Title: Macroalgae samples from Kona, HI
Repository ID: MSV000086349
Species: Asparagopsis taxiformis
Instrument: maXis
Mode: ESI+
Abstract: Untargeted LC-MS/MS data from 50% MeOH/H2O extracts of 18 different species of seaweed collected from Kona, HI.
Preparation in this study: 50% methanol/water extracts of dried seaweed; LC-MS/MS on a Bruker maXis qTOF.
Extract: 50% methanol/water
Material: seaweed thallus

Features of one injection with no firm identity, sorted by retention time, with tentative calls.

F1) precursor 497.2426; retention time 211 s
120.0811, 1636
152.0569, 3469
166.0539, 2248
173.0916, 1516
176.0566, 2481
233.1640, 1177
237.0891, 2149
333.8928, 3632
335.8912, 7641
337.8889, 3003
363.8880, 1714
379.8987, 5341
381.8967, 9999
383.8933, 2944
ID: Fragments with one fitting formula: 120.0811 C8H10N+. Formula: undetermined. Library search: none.

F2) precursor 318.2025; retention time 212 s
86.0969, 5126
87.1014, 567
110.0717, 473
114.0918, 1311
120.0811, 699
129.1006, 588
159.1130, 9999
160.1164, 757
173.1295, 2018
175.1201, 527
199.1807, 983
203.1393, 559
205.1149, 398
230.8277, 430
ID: [M+H]+ of C14H27N3O5; a weak lead is Ser-Val-Leu, CC(C)CC(NC(=O)C(NC(=O)C(N)CO)C(C)C)C(=O)O or something close to it. Likely class: Carboxylic acids and derivatives.
Annotated peaks: 86.0969 C5H12N+; 110.0717 C5H8N3+; 114.0918 C6H12NO+; 120.0811 C8H10N+; 159.1130 C7H15N2O2+; 173.1295 C8H17N2O2+; 199.1807 C11H23N2O+; 203.1393 C9H19N2O3+
Possible structures for C14H27N3O5 [M+H]+ (probability): Ser-Val-Ile, CCC(C)C(NC(=O)C(NC(=O)C(N)CO)C(C)C)C(=O)O: 20%; Ser-Val-Leu, CC(C)CC(NC(=O)C(NC(=O)C(N)CO)C(C)C)C(=O)O: 15%; Ser-Leu-Val, CC(C)CC(NC(=O)C(N)CO)C(=O)NC(C(=O)O)C(C)C: 7%; none of these: 58%

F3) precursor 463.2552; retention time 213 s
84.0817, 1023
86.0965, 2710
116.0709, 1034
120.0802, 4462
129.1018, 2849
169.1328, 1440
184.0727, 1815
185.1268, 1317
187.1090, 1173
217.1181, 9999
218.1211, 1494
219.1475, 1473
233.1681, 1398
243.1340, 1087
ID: Tentative composition C23H35N4O6+.
Annotated peaks: 84.0817 C5H10N+; 86.0965 C5H12N+; 116.0709 C5H10NO2+; 120.0802 C8H10N+; 129.1018 C6H13N2O+; 184.0727 C7H10N3O3+; 187.1090 C8H15N2O3+; 217.1181 C9H17N2O4+; 243.1340 C11H19N2O4+
